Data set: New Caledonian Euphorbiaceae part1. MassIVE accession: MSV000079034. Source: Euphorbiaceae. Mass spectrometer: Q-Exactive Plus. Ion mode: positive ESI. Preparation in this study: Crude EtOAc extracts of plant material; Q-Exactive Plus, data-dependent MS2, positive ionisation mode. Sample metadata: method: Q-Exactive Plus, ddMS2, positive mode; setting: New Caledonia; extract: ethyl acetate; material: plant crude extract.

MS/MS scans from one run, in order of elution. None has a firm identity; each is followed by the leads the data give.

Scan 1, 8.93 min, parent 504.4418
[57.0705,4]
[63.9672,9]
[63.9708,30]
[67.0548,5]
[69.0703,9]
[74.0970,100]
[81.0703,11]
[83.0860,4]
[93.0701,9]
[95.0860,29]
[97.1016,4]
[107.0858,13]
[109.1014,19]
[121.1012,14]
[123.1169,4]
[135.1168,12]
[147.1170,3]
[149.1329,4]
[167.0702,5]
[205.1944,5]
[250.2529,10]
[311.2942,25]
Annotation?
By mass alone: 109.1014 C8H13+, 107.0858 C8H11+, 95.0860 C7H11+, 93.0701 C7H9+, 81.0703 C6H9+, 74.0970 C4H12N+, 69.0703 C5H9+, 67.0548 C5H7+.

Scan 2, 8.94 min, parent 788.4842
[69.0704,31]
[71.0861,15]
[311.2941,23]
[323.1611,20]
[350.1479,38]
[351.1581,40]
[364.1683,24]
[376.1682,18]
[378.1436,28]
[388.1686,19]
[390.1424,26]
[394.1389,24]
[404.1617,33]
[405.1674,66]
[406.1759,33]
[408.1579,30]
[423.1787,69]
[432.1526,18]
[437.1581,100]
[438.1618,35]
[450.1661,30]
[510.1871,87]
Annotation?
By mass alone: 71.0861 C5H11+, 69.0704 C5H9+.

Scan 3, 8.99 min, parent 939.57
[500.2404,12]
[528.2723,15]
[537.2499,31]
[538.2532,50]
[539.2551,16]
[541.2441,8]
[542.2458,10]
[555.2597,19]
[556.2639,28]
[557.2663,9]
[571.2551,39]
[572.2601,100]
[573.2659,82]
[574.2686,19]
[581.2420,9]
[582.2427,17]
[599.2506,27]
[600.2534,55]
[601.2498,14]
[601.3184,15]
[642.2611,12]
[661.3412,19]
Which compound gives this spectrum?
No annotation.

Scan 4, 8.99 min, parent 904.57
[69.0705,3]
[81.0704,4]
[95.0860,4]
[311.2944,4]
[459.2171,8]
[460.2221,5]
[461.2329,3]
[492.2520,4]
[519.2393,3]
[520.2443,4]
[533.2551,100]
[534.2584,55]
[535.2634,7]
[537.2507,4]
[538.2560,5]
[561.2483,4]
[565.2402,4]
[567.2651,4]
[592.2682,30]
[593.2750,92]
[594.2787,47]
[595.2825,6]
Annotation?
Ion C55H75N4O7+, likely [M+H]+ of C55H74N4O7; structure open. Likely class: Tetrapyrroles and derivatives. The selected precursor is its M+1 isotope peak. Estimated probability 0.74.

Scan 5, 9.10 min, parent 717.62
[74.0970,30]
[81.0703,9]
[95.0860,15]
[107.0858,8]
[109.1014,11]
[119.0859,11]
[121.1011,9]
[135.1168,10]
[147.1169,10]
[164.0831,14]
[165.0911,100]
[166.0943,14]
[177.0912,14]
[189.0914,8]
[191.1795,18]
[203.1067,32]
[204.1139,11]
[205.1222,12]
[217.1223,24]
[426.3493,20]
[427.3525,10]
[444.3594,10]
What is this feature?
By mass alone: 147.1169 C11H15+, 119.0859 C9H11+, 109.1014 C8H13+, 107.0858 C8H11+, 95.0860 C7H11+, 81.0703 C6H9+, 74.0970 C4H12N+.

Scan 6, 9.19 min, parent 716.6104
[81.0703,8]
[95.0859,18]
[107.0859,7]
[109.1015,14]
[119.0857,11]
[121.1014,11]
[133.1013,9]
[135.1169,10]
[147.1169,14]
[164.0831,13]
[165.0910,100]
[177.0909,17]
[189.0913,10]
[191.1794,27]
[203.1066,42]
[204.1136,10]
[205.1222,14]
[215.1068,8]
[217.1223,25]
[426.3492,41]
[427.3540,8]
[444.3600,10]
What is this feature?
By mass alone: 147.1169 C11H15+, 119.0857 C9H11+, 109.1015 C8H13+, 107.0859 C8H11+, 95.0859 C7H11+, 81.0703 C6H9+.

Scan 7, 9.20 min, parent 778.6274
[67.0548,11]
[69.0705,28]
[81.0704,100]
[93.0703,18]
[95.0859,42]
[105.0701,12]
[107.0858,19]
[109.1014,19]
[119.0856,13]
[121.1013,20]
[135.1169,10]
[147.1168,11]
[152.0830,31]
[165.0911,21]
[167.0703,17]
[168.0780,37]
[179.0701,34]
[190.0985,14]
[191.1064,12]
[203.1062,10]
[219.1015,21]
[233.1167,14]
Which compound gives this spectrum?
By mass alone: 147.1168 C11H15+, 119.0856 C9H11+, 109.1014 C8H13+, 107.0858 C8H11+, 105.0701 C8H9+, 95.0859 C7H11+, 93.0703 C7H9+, 81.0704 C6H9+, 69.0705 C5H9+, 67.0548 C5H7+.

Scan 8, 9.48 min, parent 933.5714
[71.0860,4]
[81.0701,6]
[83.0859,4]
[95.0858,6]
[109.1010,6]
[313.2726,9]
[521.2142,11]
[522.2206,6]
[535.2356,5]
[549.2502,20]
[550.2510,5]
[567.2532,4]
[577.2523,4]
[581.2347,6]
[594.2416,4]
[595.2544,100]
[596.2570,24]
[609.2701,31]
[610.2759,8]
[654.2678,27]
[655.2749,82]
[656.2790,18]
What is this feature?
By mass alone: 109.1010 C8H13+, 95.0858 C7H11+, 81.0701 C6H9+.
